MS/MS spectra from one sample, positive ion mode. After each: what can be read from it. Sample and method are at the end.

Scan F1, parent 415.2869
    Ion at 415.288, int. 276
    Ion at 397.271, int. 145 C24H38NaO3+
    Ion at 358.289, int. 177
    Ion at 357.283, int. 999 C24H37O2+
    Ion at 321.263, int. 107
    Ion at 261.186, int. 209 C17H25O2+
    Ion at 257.221, int. 105
    Ion at 249.189, int. 170
    Ion at 247.177, int. 112
    Ion at 229.190, int. 104
    Ion at 223.165, int. 116 C12H24NaO2+
    Ion at 215.181, int. 174 C16H23+
    Ion at 211.153, int. 117
    Ion at 201.169, int. 205
    Ion at 191.146, int. 106
    Ion at 187.150, int. 129 C14H19+
    Ion at 177.166, int. 107
    Ion at 175.152, int. 136
    Ion at 173.134, int. 101 C13H17+
    Ion at 161.134, int. 336 C12H17+
    Ion at 159.117, int. 126 C12H15+
    Ion at 149.137, int. 117
    Ion at 147.119, int. 390
    Ion at 135.118, int. 183 C10H15+
    Ion at 123.121, int. 171
    Ion at 109.102, int. 225 C8H13+
    Ion at 107.088, int. 154
    Ion at 105.069, int. 128
What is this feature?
[M+Na]+ of C24H40O4; a weak lead is Deoxycholic acid, CC(CCC(=O)O)C1CCC2C3CCC4CC(O)CCC4(C)C3CC(O)C12C or something close to it. A better scan would help confirm this. Observed at 465 s.
Chance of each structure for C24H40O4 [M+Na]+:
CC(CCC(=O)O)C1CCC2C3CCC4CC(O)CCC4(C)C3C(O)CC12C 0.07
Deoxycholic acid, CC(CCC(=O)O)C1CCC2C3CCC4CC(O)CCC4(C)C3CC(O)C12C 0.06
ChenoDeoxyCholic acid, CC(CCC(=O)O)C1CCC2C3C(O)CC4CC(O)CCC4(C)C3CCC12C 0.04
Avideoxycholic acid, CC(CCC(=O)O)C1C(O)CC2C3CCC4CC(O)CCC4(C)C3CCC21C 0.04
1beta,3alpha-Dihydroxy-5beta-cholan-24-oic Acid, CC(CCC(=O)O)C1CCC2C3CCC4CC(O)CC(O)C4(C)C3CCC12C 0.04
something else 0.75

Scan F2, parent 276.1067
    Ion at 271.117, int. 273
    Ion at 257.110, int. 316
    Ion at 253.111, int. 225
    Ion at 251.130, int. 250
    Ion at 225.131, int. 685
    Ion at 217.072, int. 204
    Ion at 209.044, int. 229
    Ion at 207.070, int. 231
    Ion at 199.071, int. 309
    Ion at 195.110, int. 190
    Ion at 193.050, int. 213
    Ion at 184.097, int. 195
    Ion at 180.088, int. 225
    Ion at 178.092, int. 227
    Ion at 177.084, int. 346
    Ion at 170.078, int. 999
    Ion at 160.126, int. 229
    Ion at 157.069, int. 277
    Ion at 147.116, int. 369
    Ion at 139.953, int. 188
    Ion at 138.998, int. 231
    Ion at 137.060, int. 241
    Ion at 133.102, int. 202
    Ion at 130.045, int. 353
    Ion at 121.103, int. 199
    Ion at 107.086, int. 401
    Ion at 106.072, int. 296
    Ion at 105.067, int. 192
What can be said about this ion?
Low-mass fragments fit 121.103 C9H13+, 107.086 C8H11+. No confident formula. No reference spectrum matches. Observed at 466 s.

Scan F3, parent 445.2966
    Ion at 428.291, int. 540
    Ion at 427.284, int. 799 C27H39O4+
    Ion at 409.276, int. 341 C27H37O3+
    Ion at 391.271, int. 253
    Ion at 389.269, int. 253 C24H37O4+
    Ion at 373.260, int. 264
    Ion at 371.261, int. 257 C24H35O3+
    Ion at 345.184, int. 339
    Ion at 271.210, int. 249
    Ion at 259.171, int. 266 C17H23O2+
    Ion at 199.150, int. 253 C15H19+
    Ion at 189.130, int. 313
    Ion at 187.144, int. 317
    Ion at 181.103, int. 251
    Ion at 180.101, int. 999
    Ion at 177.091, int. 264 C11H13O2+
    Ion at 175.142, int. 261
    Ion at 175.113, int. 343 C12H15O+
    Ion at 173.101, int. 279
    Ion at 169.109, int. 307
    Ion at 168.101, int. 384
    Ion at 166.085, int. 446
    Ion at 163.148, int. 287 C12H19+
    Ion at 157.100, int. 257 C12H13+
    Ion at 149.095, int. 735 C10H13O+
    Ion at 126.096, int. 298
    Ion at 108.081, int. 412
    Ion at 105.071, int. 249 C8H9+
What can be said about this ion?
Ion C27H41O5+, likely [M+H]+ of C27H40O5; structure open. A better scan would help confirm this. Observed at 479 s.
Chance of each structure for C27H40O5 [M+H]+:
CC1CCC2(OC1)OC1CC3C4=C(CC(=O)C3(C)C1C2C)C1(C)CC(O)C(O)CC1CC4 0.25
something else 0.75

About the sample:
Organism: Homo sapiens
Instrument: maXis
Study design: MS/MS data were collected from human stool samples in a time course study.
Material: stool
Method: maXis instrument, MS/MS
Project: Human Stool Study from Human Stool
